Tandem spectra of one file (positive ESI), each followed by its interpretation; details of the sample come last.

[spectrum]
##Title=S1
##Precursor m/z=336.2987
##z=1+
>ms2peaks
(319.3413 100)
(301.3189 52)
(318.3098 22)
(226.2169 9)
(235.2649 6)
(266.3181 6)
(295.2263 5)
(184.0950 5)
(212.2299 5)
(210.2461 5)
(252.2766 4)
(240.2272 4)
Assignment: Best ion formula, uncertain: C20H38N3O+. This scan alone may not settle the call. Much of the strong signal is not assigned to this ion. Observed at 1164 s.

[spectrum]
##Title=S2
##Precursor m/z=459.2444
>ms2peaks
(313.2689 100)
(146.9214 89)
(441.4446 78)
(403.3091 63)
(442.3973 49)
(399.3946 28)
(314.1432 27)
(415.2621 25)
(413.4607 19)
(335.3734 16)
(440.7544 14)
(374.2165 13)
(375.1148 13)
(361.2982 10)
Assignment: Best ion formula, uncertain: C21H41NaO7P+. This scan alone may not settle the call. Observed at 1149 s.

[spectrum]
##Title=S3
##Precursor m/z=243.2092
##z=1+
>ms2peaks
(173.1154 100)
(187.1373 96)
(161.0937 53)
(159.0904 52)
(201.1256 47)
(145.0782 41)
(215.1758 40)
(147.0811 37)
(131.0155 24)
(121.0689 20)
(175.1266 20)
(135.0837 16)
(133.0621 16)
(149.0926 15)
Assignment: Best ion formula, uncertain: C18H27+. Another ion of the same compound would help confirm this. Much of the strong signal is not assigned to this ion. Observed at 1098 s.

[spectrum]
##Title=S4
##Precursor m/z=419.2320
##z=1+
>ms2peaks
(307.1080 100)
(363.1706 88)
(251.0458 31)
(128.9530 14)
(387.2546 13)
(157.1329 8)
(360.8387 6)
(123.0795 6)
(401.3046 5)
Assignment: Ion C24H36O4P+, likely [M+H]+ of C24H35O4P; structure open. Class: Organic phosphoric acids and derivatives. Observed at 1180 s.
Possible structures for C24H35O4P [M+H]+ (probability): CC(C)(C)c1ccc(OP(=O)(O)Oc2ccccc2C(C)(C)C)c(C(C)(C)C)c1, p=0.08; CCCCOP(=O)(Oc1ccc(C(C)(C)C)cc1)Oc1ccc(C(C)(C)C)cc1 (in silico), p=0.03; CC(C)(C)c1cc(C(C)(C)C)c(OP(=O)(O)Oc2ccccc2)c(C(C)(C)C)c1 (in silico), p=0.03; other, p=0.86

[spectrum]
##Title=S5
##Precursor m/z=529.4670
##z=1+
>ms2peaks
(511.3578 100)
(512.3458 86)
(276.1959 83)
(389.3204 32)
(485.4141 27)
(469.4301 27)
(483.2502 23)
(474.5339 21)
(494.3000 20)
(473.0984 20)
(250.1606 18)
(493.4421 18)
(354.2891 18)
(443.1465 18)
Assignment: Best ion formula, uncertain: C32H62N2NaO2+. Another ion of the same compound would help confirm this. Much of the strong signal is not assigned to this ion. Observed at 1184 s.

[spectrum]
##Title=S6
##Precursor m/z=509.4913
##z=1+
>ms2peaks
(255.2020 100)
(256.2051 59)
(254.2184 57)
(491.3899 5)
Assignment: Best ion formula, uncertain: C32H63N2O2+. The selected precursor is its M+2 isotope peak. Observed at 1188 s.

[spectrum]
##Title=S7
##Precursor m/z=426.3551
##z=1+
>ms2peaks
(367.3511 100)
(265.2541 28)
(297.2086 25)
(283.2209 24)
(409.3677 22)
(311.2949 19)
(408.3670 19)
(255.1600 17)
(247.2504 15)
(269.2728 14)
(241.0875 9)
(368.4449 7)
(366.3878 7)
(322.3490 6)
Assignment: Best ion formula, uncertain: C25H48NO4+. Observed at 1169 s.

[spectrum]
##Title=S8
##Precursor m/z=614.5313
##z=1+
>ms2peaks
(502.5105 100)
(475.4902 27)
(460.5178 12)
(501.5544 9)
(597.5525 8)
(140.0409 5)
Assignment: Likely inorganic or metal-containing ion. Observed at 1187 s.

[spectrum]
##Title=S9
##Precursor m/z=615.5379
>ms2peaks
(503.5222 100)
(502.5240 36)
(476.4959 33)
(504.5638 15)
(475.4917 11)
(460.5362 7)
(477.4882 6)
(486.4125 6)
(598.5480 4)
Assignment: Likely inorganic or metal-containing ion. Observed at 1120 s.

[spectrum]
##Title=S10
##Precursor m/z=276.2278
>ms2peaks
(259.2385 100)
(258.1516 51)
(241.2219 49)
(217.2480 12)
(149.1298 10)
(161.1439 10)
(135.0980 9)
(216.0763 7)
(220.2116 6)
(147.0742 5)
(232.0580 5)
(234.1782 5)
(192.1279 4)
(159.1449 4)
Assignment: Composition C16H31NNaO+; not identified further. Another ion of the same compound would help confirm this. Much of the strong signal is not assigned to this ion. Observed at 1179 s.

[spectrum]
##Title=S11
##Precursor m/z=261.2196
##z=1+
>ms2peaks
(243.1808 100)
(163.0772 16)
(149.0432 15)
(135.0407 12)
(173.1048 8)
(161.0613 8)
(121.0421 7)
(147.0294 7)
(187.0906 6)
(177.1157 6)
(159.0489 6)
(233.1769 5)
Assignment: Best ion formula, uncertain: C18H29O+. This scan alone may not settle the call. Much of the strong signal is not assigned to this ion. Observed at 1160 s.

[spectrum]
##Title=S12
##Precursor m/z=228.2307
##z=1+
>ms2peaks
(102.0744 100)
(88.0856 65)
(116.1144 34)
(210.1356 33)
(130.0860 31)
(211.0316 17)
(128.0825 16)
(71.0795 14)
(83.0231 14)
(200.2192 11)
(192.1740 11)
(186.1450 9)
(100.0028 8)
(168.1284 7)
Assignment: Best ion formula, uncertain: C14H30NO+. This scan alone may not settle the call. Much of the strong signal is not assigned to this ion. Observed at 1153 s.

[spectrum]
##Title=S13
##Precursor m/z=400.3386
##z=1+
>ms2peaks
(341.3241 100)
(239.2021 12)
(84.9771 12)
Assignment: Composition C23H46NO4+; not identified further. This scan alone may not settle the call. Much of the strong signal is not assigned to this ion. Observed at 1108 s.

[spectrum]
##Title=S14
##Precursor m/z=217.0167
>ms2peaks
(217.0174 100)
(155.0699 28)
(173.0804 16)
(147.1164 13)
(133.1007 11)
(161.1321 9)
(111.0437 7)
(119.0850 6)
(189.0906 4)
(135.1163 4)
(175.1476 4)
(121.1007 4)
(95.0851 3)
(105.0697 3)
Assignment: Small ions: 111.0437 C6H7O2+. Observed at 1156 s.

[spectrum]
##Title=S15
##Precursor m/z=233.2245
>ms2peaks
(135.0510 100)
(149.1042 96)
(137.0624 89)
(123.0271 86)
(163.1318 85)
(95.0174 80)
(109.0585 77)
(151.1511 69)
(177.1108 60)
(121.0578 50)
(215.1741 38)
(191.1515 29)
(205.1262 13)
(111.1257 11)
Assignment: Composition C17H29+; not identified further. This scan alone may not settle the call. Much of the strong signal is not assigned to this ion. Observed at 1132 s.

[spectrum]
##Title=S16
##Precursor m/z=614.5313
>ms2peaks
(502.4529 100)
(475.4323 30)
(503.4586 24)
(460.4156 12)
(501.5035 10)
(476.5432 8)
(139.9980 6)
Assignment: Likely inorganic or metal-containing ion. This scan alone may not settle the call. Observed at 1126 s.

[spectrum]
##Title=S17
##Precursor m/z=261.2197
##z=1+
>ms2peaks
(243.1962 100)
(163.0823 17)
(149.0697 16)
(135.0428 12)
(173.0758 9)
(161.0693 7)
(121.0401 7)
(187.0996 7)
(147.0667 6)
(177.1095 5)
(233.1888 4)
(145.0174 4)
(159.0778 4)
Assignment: Best ion formula, uncertain: C18H29O+. This scan alone may not settle the call. Much of the strong signal is not assigned to this ion. Observed at 1097 s.

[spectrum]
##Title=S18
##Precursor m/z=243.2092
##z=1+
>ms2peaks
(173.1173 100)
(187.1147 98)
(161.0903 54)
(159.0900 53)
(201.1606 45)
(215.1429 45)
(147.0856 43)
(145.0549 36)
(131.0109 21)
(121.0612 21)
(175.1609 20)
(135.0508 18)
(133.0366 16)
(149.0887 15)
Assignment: Composition C18H27+; not identified further. This scan alone may not settle the call. Much of the strong signal is not assigned to this ion. Observed at 1161 s.

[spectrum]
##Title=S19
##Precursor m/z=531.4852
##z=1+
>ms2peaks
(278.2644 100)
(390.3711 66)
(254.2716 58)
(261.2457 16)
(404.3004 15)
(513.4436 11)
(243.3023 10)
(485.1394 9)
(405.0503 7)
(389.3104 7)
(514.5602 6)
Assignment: Best ion formula, uncertain: C34H63N2O2+. This scan alone may not settle the call. Observed at 1190 s.

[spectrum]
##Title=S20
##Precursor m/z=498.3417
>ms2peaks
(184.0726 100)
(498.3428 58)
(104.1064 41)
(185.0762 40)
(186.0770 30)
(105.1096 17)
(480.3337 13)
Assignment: Best ion formula, uncertain: C24H51NO7P+. The selected precursor is its M+2 isotope peak. Observed at 1137 s.

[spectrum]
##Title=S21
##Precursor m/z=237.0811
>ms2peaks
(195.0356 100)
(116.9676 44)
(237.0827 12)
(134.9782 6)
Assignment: Probably not a sample metabolite as such: calcium adduct ion, CaC8H21O3S+. Observed at 1129 s.

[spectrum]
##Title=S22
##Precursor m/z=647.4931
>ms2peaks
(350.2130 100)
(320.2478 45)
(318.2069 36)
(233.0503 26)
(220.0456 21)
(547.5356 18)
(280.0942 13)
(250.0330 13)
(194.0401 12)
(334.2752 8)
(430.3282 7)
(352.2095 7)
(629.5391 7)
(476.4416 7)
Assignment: Best ion formula, uncertain: C36H68N2NaO6+. This scan alone may not settle the call. Observed at 1124 s.

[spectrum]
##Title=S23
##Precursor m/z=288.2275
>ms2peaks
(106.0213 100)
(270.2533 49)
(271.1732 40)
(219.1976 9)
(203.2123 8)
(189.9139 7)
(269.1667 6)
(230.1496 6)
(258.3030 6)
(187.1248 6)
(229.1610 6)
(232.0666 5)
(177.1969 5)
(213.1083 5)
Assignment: Composition C17H31NNaO+; not identified further. Another ion of the same compound would help confirm this. Much of the strong signal is not assigned to this ion. Observed at 1150 s.

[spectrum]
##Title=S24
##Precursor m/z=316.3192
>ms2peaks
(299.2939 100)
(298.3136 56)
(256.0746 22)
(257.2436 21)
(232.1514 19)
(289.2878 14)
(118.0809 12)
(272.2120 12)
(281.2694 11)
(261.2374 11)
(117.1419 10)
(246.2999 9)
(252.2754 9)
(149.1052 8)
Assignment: [M+NH4]+ of C19H38O2; a weak lead is FA 19:0, CCCCCCCCCCCCCCCCCCC(=O)O or something close to it. Observed at 1151 s.

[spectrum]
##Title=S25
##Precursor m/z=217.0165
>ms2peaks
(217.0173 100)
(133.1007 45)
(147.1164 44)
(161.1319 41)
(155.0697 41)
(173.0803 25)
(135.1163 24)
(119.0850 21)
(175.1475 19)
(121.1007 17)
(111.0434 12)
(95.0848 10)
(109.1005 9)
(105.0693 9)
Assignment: No confident match or formula. Observed at 1093 s.

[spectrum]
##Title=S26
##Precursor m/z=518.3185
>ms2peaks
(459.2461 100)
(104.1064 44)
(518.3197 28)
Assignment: Probably LPC 16:0, C24H50NO7P, as [M+Na]+. Observed at 1126 s.

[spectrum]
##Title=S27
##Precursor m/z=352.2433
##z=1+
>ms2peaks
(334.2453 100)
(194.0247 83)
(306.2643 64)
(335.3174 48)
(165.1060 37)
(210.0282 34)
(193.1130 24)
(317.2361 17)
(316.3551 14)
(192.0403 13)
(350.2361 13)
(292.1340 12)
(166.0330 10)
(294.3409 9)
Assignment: Best ion formula, uncertain: C18H35NNaO4+. This scan alone may not settle the call. Much of the strong signal is not assigned to this ion. Observed at 1095 s.

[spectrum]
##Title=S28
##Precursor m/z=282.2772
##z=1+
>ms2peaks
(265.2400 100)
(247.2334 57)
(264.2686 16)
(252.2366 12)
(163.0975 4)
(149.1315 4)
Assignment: Composition C18H36NO+; not identified further. Observed at 1160 s.

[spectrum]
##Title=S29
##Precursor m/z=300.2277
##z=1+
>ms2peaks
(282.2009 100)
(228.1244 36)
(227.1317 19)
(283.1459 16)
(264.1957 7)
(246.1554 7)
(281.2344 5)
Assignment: Composition C18H31NNaO+; not identified further. Another ion of the same compound would help confirm this. Much of the strong signal is not assigned to this ion. Observed at 1093 s.

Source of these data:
Organism: Homo sapiens
MS platform: LTQ Orbitrap Velos
Study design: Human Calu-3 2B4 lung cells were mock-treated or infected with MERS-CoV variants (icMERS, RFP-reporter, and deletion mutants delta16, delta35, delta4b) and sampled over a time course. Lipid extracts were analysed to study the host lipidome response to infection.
Treatment: MERS-CoV expressing RFP infection
Method: lipidomics, positive mode
Time: 7 hours
Material: Calu-3 2B4 cells
Data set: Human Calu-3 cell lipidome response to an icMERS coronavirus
